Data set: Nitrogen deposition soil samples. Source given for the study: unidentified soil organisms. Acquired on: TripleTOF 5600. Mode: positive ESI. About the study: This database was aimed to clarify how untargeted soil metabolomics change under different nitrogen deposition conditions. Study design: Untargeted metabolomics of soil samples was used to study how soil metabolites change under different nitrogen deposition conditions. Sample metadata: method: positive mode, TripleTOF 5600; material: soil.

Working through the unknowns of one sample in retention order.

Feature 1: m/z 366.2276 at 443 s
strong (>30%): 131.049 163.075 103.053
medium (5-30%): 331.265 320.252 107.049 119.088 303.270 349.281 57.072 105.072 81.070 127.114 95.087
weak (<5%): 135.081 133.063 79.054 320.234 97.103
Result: Ion C20H32NO5+, likely [M+NH4]+ of C20H28O5; structure open. (p = 0.89).
Possible structures for C20H28O5 [M+NH4]+ (probability): COc1cc(C=CCOC(=O)CC(C)C)ccc1OC(=O)CC(C)C 0.13; CCC(C)C(=O)OCC=Cc1ccc(OC(=O)C(C)CC)c(OC)c1 0.08; not listed 0.79
Annotated peaks: 79.054 C6H7+; 81.070 C6H9+; 103.053 C8H7+; 107.049 C7H7O+; 131.049 C9H7O+; 135.081 C9H11O+; 163.075 C10H11O2+

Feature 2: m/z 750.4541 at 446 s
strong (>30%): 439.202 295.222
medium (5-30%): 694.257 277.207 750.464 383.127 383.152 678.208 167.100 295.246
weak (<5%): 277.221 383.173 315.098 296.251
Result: Candidate ion formulas, none certain: C37H69NO12P+ 0.23.

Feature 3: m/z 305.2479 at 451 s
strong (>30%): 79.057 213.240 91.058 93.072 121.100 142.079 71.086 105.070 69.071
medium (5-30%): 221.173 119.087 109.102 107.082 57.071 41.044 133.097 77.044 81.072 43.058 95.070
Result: Tentative composition C20H33O2+.

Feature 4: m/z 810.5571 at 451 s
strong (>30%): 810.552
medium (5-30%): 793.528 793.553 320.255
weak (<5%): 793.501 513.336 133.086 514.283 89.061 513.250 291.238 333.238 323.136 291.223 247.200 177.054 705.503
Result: Losses from the precursor: NH3 to 793.528. Fragments with one fitting formula: 89.061 C4H9O2+. Often a marker: 89.061 (polyethylene glycol unit); isomers are possible.

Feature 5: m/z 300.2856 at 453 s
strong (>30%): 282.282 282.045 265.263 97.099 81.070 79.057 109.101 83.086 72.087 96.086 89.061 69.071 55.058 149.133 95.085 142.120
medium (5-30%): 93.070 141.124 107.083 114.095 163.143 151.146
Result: Fragments with one fitting formula: 89.061 C4H9O2+, 83.086 C6H11+, 69.071 C5H9+. Often a marker: 89.061 (polyethylene glycol unit); isomers are possible.

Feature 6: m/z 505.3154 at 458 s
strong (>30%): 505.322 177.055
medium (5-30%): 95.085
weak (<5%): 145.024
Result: Tentative composition C29H45O7+. Another ion of the same compound would help confirm this. (p = 0.89).
Annotated peaks: 95.085 C7H11+; 177.055 C10H9O3+; 505.322 C29H45O7+ (precursor)

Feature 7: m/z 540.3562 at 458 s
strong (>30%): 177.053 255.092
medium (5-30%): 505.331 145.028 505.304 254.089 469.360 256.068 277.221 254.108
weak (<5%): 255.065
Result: Tentative composition C29H50NO8+. Another ion of the same compound would help confirm this.

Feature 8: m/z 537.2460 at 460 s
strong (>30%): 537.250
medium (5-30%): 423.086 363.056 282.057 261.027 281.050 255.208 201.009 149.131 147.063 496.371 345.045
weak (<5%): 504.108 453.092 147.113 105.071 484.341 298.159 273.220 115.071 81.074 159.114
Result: Fragments with one fitting formula: 105.071 C8H9+.
